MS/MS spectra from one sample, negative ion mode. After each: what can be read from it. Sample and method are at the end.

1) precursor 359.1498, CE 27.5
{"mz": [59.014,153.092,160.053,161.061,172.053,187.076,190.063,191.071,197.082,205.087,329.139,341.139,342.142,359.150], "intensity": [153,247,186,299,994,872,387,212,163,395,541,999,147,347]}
Ion C20H23O6-, likely [M-H]- of C20H24O6; structure open.
Peak formulas, by exact mass: m/z 59.014 C2H3O2-; m/z 153.092 C9H13O2-; m/z 160.053 C10H8O2-•; m/z 161.061 C10H9O2- (C10H14O4 lost); m/z 172.053 C11H8O2-•; m/z 187.076 C12H11O2- (C8H12O4 lost); m/z 190.063 C11H10O3-•; m/z 191.071 C11H11O3- (C9H12O3 lost); m/z 197.082 C10H13O4- (C10H10O2 lost); m/z 205.087 C12H13O3- (C8H10O3 lost); m/z 329.139 C19H21O5- (CH2O lost); m/z 359.150 C20H23O6- precursor

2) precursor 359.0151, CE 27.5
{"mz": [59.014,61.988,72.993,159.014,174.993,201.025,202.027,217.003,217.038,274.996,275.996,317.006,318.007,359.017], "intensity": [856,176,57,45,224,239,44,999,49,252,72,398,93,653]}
Mass differences fit C2H2O to 317.006. Fragments with one fitting formula: 72.993 C2HO3-, 59.014 C2H3O2-.

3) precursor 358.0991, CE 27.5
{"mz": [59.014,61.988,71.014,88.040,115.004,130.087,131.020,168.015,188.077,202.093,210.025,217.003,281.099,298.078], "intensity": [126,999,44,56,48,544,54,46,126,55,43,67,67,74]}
Fragments with one fitting formula: 130.087 C6H12NO2-, 88.040 C3H6NO2-, 59.014 C2H3O2-.

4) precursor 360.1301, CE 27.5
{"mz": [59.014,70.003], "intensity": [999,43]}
Tentative composition C15H22NO9-.
Peak formulas, by exact mass: m/z 59.014 C2H3O2-
Chance of each structure: COC1OC(C(COC(C)=O)OC(C)=O)C(NC(C)=O)C1OC(C)=O as [M-H]-, p=12%; CC(=O)OC1CCN2C(CO)C(OC(C)=O)C(OC(C)=O)C12 as [M+HCOO]-, p=4%; COC1OC(COC(C)=O)C(OC(C)=O)C(OC(C)=O)C1NC(C)=O as [M-H]-, p=4%; none of these, p=80%

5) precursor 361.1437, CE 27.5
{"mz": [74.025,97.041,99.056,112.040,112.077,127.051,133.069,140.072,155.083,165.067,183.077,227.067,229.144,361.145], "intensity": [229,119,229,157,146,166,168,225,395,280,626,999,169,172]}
Ion C15H25N2O6S-, likely [M-H]- of C15H26N2O6S; structure open.
Peak formulas, by exact mass: m/z 74.025 C2H4NO2-; m/z 97.041 C4H5N2O-; m/z 99.056 C4H7N2O-; m/z 112.040 C5H6NO2-; m/z 112.077 C6H10NO-; m/z 127.051 C5H7N2O2-; m/z 133.069 C6H13OS-; m/z 140.072 C7H10NO2-; m/z 155.083 C7H11N2O2-; m/z 165.067 C8H9N2O2- (C7H16O4S lost); m/z 183.077 C8H11N2O3- (C7H14O3S lost); m/z 227.067 C9H11N2O5- (C6H14OS lost); m/z 361.145 C15H25N2O6S- precursor

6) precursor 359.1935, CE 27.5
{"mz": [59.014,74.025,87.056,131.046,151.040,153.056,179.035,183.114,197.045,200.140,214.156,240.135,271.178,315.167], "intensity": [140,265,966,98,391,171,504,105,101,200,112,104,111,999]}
Tentative composition C15H27N4O6-.
Peak formulas, by exact mass: m/z 59.014 C2H3O2-; m/z 74.025 C2H4NO2-; m/z 87.056 C3H7N2O-; m/z 131.046 C4H7N2O3-; m/z 151.040 C8H7O3-; m/z 153.056 C8H9O3-; m/z 179.035 C9H7O4- (C6H20N4O2 lost); m/z 183.114 C9H15N2O2- (C6H12N2O4 lost); m/z 197.045 C9H9O5- (C6H18N4O lost); m/z 200.140 C9H18N3O2- (C6H9NO4 lost); m/z 214.156 C10H20N3O2- (C5H7NO4 lost); m/z 240.135 C11H18N3O3- (C4H9NO3 lost); m/z 271.178 C12H23N4O3- (C3H4O3 lost)

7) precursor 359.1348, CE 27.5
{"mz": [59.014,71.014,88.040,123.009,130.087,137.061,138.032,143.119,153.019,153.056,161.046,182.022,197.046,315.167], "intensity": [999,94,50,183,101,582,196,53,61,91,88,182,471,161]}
[M+CH3COO]- of C14H20O7; a weak lead is OCCc1ccc(OC2OC(CO)C(O)C(O)C2O)cc1 or something close to it.
Peak formulas, by exact mass: m/z 59.014 C2H3O2-; m/z 71.014 C3H3O2-; m/z 137.061 C8H9O2-; m/z 138.032 C7H6O3-•; m/z 153.019 C7H5O4-; m/z 153.056 C8H9O3-; m/z 161.046 C6H9O5- (C10H14O4 lost); m/z 182.022 C8H6O5-•; m/z 197.046 C9H9O5- (C7H14O4 lost)
Chance of each structure for C14H20O7 [M+CH3COO]-: OCCc1ccc(OC2OC(CO)C(O)C(O)C2O)cc1, p=64%; none of these, p=36%

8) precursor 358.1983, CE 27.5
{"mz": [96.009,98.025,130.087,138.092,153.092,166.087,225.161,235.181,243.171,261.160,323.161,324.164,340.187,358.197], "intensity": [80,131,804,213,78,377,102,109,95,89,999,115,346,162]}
[M-H]- of C16H29N3O6; a weak lead is Asp-Ile-Leu, CCC(C)C(NC(=O)C(N)CC(=O)O)C(=O)NC(CC(C)C)C(=O)O or something close to it. Likely class: Polypeptides.
Peak formulas, by exact mass: m/z 96.009 C4H2NO2-; m/z 98.025 C4H4NO2-; m/z 130.087 C6H12NO2-; m/z 138.092 C8H12NO-; m/z 153.092 C9H13O2-; m/z 166.087 C9H12NO2- (C7H16N2O4 lost); m/z 225.161 C12H21N2O2- (C4H7NO4 lost); m/z 323.161 C16H23N2O5- (H2O + NH3 lost); m/z 358.197 C16H28N3O6- precursor
Chance of each structure for C16H29N3O6 [M-H]-: Asp-Ile-Leu, CCC(C)C(NC(=O)C(N)CC(=O)O)C(=O)NC(CC(C)C)C(=O)O, p=8%; Asp-Ile-Ile, CCC(C)C(NC(=O)C(NC(=O)C(N)CC(=O)O)C(C)CC)C(=O)O, p=6%; Asp-Leu-Ile, CCC(C)C(NC(=O)C(CC(C)C)NC(=O)C(N)CC(=O)O)C(=O)O, p=6%; none of these, p=80%

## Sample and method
Species named by the depositors: Lycium chinense
Instrument: Q Exactive
Study: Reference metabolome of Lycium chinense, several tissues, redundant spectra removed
